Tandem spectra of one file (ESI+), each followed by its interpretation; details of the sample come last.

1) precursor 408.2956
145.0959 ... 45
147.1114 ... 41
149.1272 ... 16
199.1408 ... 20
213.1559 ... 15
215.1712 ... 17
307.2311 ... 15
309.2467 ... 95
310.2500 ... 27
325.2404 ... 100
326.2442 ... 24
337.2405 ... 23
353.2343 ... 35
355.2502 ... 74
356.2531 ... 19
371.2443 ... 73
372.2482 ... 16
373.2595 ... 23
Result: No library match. No confident formula. Precursor loses H2O + NH3 to 373.2595. Low-mass fragments fit 149.1272 C6H17N2O2+, 147.1114 C6H15N2O2+, 145.0959 C6H13N2O2+. Retention time: 338 s.

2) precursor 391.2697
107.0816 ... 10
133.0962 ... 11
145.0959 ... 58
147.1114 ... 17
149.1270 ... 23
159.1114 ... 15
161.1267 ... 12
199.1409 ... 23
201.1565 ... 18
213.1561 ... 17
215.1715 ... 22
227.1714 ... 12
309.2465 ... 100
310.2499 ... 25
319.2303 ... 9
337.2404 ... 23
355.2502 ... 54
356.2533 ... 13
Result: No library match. No confident formula. Precursor loses 2 H2O to 355.2502, 3 H2O to 337.2404. Low-mass fragments fit 149.1270 C6H17N2O2+, 147.1114 C6H15N2O2+, 145.0959 C6H13N2O2+, 133.0962 C5H13N2O2+. Retention time: 336 s.

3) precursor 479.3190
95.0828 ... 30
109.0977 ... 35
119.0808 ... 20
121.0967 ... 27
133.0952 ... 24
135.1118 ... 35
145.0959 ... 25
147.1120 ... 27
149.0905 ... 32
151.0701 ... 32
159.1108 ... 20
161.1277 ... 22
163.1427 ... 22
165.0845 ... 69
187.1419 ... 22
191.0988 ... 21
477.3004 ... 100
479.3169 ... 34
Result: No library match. No confident formula. Low-mass fragments fit 163.1427 C7H19N2O2+, 145.0959 C6H13N2O2+, 135.1118 C5H15N2O2+. Retention time: 378 s.

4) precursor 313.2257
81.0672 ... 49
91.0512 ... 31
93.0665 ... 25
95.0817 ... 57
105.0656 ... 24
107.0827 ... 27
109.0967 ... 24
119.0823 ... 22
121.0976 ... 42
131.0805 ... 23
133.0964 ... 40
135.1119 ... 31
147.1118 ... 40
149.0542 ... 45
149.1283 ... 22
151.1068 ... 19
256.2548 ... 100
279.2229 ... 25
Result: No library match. No confident formula. Low-mass fragments fit 147.1118 C6H15N2O2+, 131.0805 C5H11N2O2+. Retention time: 343 s.

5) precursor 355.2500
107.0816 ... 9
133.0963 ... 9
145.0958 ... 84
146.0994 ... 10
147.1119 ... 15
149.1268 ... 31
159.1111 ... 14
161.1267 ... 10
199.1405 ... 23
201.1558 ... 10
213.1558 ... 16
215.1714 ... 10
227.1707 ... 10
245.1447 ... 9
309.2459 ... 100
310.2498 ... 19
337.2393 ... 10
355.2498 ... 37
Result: Ion formula probably C20H35O5+. This scan alone may not settle the call. Some main peaks are unassigned, so the spectrum may be mixed. Retention time: 336 s.

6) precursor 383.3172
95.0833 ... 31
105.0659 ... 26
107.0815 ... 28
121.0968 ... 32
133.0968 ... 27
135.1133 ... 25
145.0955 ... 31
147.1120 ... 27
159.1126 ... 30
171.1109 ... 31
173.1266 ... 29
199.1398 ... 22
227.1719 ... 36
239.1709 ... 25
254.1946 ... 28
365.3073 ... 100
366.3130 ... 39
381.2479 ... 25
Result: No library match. Ranked ion formulas (unconfirmed): C19H39N6O2+ 0.11. Precursor loses H2O to 365.3073. Low-mass fragments fit 145.0955 C6H13N2O2+. Retention time: 364 s.

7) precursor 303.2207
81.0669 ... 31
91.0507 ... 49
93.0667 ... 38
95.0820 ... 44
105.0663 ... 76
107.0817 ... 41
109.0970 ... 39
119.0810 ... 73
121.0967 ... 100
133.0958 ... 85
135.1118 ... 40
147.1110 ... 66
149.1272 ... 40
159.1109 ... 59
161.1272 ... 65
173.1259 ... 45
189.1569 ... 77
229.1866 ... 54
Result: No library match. No confident formula. Low-mass fragments fit 149.1272 C6H17N2O2+. Retention time: 384 s.

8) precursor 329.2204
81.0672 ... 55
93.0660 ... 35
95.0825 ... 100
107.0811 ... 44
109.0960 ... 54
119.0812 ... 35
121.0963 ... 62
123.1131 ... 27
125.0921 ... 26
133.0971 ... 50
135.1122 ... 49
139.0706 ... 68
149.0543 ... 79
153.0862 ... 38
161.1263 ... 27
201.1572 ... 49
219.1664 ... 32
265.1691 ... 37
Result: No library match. No confident formula. Retention time: 351 s.

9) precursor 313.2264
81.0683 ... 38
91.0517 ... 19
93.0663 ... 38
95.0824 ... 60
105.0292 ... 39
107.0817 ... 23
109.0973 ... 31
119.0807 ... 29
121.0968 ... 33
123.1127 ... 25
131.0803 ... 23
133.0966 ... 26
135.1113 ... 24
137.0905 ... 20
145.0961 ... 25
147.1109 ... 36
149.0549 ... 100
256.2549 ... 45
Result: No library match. No confident formula. Low-mass fragments fit 135.1113 C5H15N2O2+. Retention time: 342 s.

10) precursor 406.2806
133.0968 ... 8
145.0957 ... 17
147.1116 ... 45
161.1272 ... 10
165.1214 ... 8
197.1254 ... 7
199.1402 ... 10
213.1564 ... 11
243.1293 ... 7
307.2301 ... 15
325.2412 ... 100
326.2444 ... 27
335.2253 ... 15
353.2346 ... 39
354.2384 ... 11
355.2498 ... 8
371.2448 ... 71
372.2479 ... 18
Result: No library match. No confident formula. Precursor loses H2O + NH3 to 371.2448. Low-mass fragments fit 147.1116 C6H15N2O2+, 145.0957 C6H13N2O2+. Retention time: 342 s.

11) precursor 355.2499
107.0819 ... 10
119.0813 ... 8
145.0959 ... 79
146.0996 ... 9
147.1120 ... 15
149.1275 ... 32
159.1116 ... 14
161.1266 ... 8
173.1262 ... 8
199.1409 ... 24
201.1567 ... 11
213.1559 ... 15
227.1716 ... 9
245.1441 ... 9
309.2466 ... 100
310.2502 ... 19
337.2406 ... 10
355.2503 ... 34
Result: Ion formula probably C20H35O5+. This scan alone may not settle the call. Some main peaks are unassigned, so the spectrum may be mixed. Retention time: 337 s.

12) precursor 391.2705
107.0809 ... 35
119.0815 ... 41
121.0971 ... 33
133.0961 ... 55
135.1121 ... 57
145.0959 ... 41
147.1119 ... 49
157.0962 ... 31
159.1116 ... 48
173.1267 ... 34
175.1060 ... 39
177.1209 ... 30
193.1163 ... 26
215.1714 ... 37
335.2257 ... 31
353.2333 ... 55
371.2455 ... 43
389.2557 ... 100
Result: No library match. No confident formula. Low-mass fragments fit 145.0959 C6H13N2O2+, 133.0961 C5H13N2O2+. Retention time: 319 s.

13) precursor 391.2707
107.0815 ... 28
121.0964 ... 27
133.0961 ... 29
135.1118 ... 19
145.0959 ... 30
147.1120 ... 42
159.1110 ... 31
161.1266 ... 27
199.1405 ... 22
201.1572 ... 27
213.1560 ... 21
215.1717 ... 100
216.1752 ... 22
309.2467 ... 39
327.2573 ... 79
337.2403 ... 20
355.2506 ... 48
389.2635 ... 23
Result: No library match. No confident formula. Precursor loses 2 H2O to 355.2506, 3 H2O to 337.2403, CH2O2 + H2O to 327.2573. Low-mass fragments fit 145.0959 C6H13N2O2+, 135.1118 C5H15N2O2+, 133.0961 C5H13N2O2+. Retention time: 317 s.

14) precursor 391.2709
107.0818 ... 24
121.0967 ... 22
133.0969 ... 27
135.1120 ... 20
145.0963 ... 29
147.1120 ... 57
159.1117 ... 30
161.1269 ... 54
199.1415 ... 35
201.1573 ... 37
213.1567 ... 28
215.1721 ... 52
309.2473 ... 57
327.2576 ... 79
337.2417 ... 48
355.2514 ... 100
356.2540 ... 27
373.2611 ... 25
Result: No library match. No confident formula. Precursor loses H2O to 373.2611, 2 H2O to 355.2514, 3 H2O to 337.2417, CH2O2 + H2O to 327.2576. Retention time: 322 s.

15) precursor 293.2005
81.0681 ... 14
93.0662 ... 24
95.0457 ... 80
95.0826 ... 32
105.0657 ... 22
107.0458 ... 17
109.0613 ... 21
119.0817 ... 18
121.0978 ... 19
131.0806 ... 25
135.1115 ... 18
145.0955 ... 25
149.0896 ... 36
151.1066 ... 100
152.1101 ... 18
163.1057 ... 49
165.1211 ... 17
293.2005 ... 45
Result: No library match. No confident formula. Low-mass fragments fit 145.0955 C6H13N2O2+, 135.1115 C5H15N2O2+. Retention time: 370 s.

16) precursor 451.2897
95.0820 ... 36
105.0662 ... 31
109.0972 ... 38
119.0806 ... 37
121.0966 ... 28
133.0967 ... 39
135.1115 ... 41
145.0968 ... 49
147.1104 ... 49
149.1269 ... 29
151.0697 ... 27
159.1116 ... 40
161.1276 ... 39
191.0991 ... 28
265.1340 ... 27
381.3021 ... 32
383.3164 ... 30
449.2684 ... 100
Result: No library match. No confident formula. Low-mass fragments fit 149.1269 C6H17N2O2+, 135.1115 C5H15N2O2+. Retention time: 349 s.

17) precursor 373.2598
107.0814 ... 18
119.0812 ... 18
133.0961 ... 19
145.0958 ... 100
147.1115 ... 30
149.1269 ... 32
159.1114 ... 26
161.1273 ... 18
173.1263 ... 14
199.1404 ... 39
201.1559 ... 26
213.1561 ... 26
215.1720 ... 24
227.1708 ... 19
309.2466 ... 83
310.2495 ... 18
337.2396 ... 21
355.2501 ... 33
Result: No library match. No confident formula. Precursor loses H2O to 355.2501, 2 H2O to 337.2396, CH2O2 + H2O to 309.2466. Low-mass fragments fit 149.1269 C6H17N2O2+, 147.1115 C6H15N2O2+, 145.0958 C6H13N2O2+, 133.0961 C5H13N2O2+. Retention time: 337 s.

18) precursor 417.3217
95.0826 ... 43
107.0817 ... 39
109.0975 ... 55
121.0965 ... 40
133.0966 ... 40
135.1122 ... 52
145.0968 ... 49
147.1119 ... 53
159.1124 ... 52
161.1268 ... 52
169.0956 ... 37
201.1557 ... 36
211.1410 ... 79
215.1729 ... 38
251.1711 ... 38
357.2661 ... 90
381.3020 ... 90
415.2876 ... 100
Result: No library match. No confident formula. Precursor loses 2 H2O to 381.3020. Retention time: 331 s.

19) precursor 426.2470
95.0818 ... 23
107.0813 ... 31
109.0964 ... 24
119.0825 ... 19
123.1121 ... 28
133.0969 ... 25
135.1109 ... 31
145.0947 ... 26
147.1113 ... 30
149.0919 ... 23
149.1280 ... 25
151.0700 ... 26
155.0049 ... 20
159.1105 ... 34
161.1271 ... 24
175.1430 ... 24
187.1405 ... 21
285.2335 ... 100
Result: Ion formula probably C22H36NO7+. This scan alone may not settle the call. Some main peaks are unassigned, so the spectrum may be mixed. Retention time: 350 s.

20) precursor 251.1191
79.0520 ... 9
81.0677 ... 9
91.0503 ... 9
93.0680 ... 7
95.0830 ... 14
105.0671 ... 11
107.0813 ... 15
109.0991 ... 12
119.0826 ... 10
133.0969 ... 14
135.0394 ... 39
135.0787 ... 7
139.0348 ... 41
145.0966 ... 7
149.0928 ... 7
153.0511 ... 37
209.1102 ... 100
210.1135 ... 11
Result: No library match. No confident formula. Precursor loses C2H2O to 209.1102. Retention time: 326 s.

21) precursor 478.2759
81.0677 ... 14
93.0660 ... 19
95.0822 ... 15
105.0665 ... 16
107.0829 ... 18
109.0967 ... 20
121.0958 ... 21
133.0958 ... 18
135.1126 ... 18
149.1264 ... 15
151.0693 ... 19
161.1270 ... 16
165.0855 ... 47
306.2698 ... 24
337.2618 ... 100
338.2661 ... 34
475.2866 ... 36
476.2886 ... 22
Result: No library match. No confident formula. Low-mass fragments fit 133.0958 C5H13N2O2+, 121.0958 C4H13N2O2+. Retention time: 371 s.

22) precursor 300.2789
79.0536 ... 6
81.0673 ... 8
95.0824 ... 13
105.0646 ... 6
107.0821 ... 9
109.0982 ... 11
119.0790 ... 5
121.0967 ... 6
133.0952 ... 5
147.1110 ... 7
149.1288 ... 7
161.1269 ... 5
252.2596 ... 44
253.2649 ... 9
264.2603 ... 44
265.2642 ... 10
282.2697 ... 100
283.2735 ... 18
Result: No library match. No confident formula. Precursor loses H2O to 282.2697, 2 H2O to 264.2603. Retention time: 364 s.

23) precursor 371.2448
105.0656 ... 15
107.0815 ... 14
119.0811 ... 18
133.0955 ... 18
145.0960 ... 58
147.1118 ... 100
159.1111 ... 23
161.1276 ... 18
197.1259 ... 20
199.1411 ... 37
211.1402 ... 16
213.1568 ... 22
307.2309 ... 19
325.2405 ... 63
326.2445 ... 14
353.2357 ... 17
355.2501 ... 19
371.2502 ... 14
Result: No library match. No confident formula. Precursor loses H2O to 353.2357, CH2O2 to 325.2405, CH2O2 + H2O to 307.2309. Low-mass fragments fit 147.1118 C6H15N2O2+, 145.0960 C6H13N2O2+, 133.0955 C5H13N2O2+. Retention time: 341 s.

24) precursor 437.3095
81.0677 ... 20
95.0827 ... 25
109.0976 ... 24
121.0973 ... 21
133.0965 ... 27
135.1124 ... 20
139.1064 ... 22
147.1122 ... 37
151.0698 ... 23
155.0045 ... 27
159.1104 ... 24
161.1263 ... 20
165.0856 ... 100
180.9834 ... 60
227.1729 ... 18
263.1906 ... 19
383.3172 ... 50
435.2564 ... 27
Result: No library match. No confident formula. Retention time: 373 s.

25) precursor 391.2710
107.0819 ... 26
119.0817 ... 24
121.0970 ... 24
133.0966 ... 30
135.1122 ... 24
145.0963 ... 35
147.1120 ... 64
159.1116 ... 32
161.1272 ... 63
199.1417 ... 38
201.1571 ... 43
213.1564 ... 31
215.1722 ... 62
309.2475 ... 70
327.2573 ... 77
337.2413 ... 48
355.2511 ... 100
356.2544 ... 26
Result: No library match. No confident formula. Precursor loses 2 H2O to 355.2511, 3 H2O to 337.2413, CH2O2 + H2O to 327.2573. Retention time: 323 s.

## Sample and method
Sample origin: Homo sapiens
Instrument: impact
Method: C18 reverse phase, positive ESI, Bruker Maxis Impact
Extract: methanol-water (1:1)
Clinical group: healthy
Material: feces
Data set: SEED Grants - - Fecal
